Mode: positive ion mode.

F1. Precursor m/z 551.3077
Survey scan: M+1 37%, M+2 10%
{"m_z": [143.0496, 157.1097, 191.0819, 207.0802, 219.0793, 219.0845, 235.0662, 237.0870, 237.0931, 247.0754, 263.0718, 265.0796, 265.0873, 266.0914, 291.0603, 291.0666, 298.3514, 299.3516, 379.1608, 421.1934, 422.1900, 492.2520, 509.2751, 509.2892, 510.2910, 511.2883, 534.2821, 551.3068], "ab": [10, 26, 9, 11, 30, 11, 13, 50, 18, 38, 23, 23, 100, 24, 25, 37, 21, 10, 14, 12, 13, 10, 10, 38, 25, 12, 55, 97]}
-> Likely formula C28H38N8O4 ([M+H]+, ion C28H39N8O4+). RT 6.0 min. Collision energy 15.

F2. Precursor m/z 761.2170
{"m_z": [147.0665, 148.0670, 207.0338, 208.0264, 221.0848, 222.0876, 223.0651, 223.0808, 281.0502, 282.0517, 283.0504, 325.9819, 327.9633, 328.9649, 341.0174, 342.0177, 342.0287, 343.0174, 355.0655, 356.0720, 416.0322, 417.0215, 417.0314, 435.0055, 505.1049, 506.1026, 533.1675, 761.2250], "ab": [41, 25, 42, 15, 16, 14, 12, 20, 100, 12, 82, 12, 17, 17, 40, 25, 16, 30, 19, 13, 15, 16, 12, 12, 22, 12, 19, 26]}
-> Reads as siloxane background ion. This scan alone may not settle the call. The spectrum may be mixed. RT 6.1 min. Collision energy 15.

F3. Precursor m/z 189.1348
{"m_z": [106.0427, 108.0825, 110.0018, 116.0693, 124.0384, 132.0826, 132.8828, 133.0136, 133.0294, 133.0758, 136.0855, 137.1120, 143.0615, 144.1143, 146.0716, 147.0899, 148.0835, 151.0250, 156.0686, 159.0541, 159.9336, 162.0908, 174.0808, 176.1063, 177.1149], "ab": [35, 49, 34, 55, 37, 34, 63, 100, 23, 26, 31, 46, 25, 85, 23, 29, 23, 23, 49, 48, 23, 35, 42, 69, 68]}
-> Precursor loses CH3NO to 144.1143. No confident formula. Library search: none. RT 7.3 min. Collision energy 15.

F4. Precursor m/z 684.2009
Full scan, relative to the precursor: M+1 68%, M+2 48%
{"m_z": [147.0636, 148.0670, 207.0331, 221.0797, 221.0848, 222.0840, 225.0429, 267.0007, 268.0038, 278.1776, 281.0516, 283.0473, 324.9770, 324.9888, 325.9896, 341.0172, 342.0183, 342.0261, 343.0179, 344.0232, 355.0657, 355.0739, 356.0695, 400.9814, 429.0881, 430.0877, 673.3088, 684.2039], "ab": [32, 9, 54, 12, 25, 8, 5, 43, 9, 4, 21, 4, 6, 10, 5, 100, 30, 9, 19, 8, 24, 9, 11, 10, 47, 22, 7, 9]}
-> Reads as siloxane background ion. RT 7.3 min. Collision energy 15.

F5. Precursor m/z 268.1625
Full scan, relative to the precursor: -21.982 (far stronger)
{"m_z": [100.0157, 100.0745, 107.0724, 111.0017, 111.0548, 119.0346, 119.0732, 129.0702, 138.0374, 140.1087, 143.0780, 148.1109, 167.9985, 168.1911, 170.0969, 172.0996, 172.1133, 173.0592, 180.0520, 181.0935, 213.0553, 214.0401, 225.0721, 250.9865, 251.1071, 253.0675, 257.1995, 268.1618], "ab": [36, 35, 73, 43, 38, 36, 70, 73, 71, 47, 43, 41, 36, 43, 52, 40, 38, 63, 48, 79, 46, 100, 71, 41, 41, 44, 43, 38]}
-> No confident formula. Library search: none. RT 7.4 min. Collision energy 15.

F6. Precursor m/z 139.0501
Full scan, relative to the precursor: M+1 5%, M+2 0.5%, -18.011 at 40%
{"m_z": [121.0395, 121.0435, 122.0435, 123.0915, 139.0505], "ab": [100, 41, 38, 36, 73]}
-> Likely formula C6H6N2O2 ([M+H]+, ion C6H7N2O2+). RT 7.6 min. Collision energy 15.

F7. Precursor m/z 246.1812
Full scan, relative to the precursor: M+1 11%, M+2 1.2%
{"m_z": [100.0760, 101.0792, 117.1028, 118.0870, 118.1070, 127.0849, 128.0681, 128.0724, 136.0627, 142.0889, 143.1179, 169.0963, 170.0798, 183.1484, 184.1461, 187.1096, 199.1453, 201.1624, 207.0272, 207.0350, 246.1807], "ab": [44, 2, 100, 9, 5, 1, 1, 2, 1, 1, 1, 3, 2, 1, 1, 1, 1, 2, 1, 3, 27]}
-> Fragments with one fitting formula: 117.1028 C5H13N2O+, 100.0760 C5H10NO+. Ranked ion formulas (unconfirmed): C11H24N3O3+ (45% of fragment height). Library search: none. RT 7.6 min. Collision energy 15.

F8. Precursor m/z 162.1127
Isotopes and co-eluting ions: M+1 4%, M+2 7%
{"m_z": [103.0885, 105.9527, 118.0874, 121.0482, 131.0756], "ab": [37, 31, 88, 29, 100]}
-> Tentative composition C7H16NO3+. This scan alone may not settle the call. Much of the strong signal is not assigned to this ion. RT 7.9 min. Collision energy 15.

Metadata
Acquired on: Waters SYNAPT G2-S
